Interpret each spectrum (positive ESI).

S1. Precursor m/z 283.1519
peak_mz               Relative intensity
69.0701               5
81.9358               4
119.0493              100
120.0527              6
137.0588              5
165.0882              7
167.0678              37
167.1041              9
No confident match or formula. Retention 675 s.

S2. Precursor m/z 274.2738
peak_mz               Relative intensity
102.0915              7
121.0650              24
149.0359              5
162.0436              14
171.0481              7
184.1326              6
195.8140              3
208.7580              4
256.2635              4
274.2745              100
Best ion formula, uncertain: C16H36NO2+. Retention 725 s.

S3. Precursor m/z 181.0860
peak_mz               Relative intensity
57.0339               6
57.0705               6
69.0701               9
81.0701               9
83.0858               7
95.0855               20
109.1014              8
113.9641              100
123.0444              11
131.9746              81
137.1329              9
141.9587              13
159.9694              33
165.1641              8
The ion is C10H13O3+. A better scan would help confirm this. Much of the strong signal is not assigned to this ion. Retention 729 s.

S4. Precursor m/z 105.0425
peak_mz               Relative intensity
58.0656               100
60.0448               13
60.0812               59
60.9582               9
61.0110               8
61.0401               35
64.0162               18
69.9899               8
Unassigned. Retention 731 s.

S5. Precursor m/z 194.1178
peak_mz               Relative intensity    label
58.0656               8                     C3H8N+ loss of C8H8O2
69.0700               6                     C5H9+ loss of C6H7NO2
79.9392               6
81.0700               12                    C6H9+ loss of C5H7NO2
95.0856               9                     C7H11+ loss of C4H5NO2
106.1114              8
107.0859              10                    C8H11+ loss of C3H5NO2
109.1010              7                     C8H13+ loss of C3H3NO2
121.1017              23                    C9H13+ loss of C2H3NO2
125.9651              6
135.0444              42                    C8H7O2+ loss of C3H9N
149.0132              6
177.1636              55
194.1172              100                   precursor
Ion C11H16NO2+, likely [M+H]+ of C11H15NO2; structure open. Retention 674 s.

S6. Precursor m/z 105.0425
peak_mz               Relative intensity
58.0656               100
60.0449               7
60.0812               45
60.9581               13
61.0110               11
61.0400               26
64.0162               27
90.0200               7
Unassigned. Retention 709 s.

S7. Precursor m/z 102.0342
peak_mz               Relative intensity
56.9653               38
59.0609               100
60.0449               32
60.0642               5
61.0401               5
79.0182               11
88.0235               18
Not annotated. Retention 741 s.

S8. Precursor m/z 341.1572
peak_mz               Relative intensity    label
121.0627              64                    C6H10NaO+
123.0420              100                   C5H8NaO2+
137.0580              66                    C6H10NaO2+
164.0809              27
165.0049              5
165.0526              10                    C7H10NaO3+ loss of C8H16O4
179.0682              11                    C8H12NaO3+ loss of C7H14O4
182.8135              5
211.0936              13                    C9H16NaO4+ loss of C6H10O3
Best ion formula, uncertain: C15H26NaO7+. Retention 672 s.

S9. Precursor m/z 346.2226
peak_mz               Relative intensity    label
56.0500               20                    C3H6N+
58.0655               5                     C3H8N+
123.1170              9                     C9H15+
124.1124              100                   C8H14N+
125.1156              5
132.1022              57                    C6H14NO2+
256.1544              13                    C13H22NO4+ loss of C4H10O2
346.2238              4                     precursor
Best ion formula, uncertain: C17H32NO6+. The call may need more than this one scan. Retention 732 s.

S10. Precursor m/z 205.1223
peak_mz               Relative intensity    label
69.0701               57                    C5H9+ loss of C8H8O2
93.0703               8                     C7H9+ loss of C6H8O2
119.0495              100                   C8H7O+ loss of C5H10O
137.0597              39                    C8H9O2+ loss of C5H8
Ion C13H17O2+, likely [M+H]+ of C13H16O2; structure open. Likely class: Benzene and substituted derivatives. Retention 725 s.
Structure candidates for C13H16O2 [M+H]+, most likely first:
  0.11 4-(cyclopentylmethyl)benzoic acid, O=C(O)c1ccc(CC2CCCC2)cc1
  0.89 something else

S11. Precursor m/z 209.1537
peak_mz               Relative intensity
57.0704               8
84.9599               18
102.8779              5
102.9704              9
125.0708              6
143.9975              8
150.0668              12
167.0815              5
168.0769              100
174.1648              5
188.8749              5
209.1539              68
Best ion formula, uncertain: C13H21O2+. The call may need more than this one scan. Much of the strong signal is not assigned to this ion. Retention 712 s.

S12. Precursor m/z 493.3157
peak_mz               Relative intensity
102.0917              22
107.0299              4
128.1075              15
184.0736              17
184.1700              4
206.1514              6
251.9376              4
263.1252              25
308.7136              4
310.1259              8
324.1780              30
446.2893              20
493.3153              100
No annotation. Retention 680 s.

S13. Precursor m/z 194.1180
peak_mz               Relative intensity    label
58.0657               9                     C3H8N+ loss of C8H8O2
80.8767               6
85.8700               5
111.1375              6
135.0443              38                    C8H7O2+ loss of C3H9N
135.0806              29                    C9H11O+ loss of C2H5NO
163.0754              36                    C10H11O2+ loss of CH5N
194.1175              100                   precursor
Ion C11H16NO2+, likely [M+H]+ of C11H15NO2; structure open. Retention 719 s.
Structure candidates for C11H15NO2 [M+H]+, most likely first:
  0.06 3,4-Methylenedioxy-N-methylamphetamine (MDMA), CNC(C)Cc1ccc2c(c1)OCO2
  0.04 CNC(C)Cc1cccc(C(=O)O)c1 (in silico)
  0.90 something else

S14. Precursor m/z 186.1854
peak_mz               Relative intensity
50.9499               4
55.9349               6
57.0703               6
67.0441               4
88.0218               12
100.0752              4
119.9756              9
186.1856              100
Ion C11H24NO+, likely [M+H]+ of C11H23NO; structure open. Retention 680 s.

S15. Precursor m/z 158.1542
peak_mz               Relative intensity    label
55.9348               7
57.0703               10                    C4H9+ loss of C5H11NO
90.9768               5
102.0916              34                    C5H12NO+ loss of C4H8
128.9505              5
135.9454              2
146.9613              4
153.9560              3
158.1542              100                   precursor
Ion C9H20NO+, likely [M+H]+ of C9H19NO; structure open. Retention 679 s.
Structure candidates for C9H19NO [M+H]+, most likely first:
  0.06 3-methyl-N-(2-methylpropyl)butanamide, CC(C)CNC(=O)CC(C)C
  0.06 N-(2-methylpropyl)pentanamide, CCCCC(=O)NCC(C)C
  0.05 N,N-dibutylformamide, CCCCN(C=O)CCCC
  0.83 something else

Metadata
Run type: pooled QC
Method: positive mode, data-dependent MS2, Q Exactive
Project: Metabolomics Workbench ST000288 - GNPS - Metabolomic profiling of AML Cell Lines
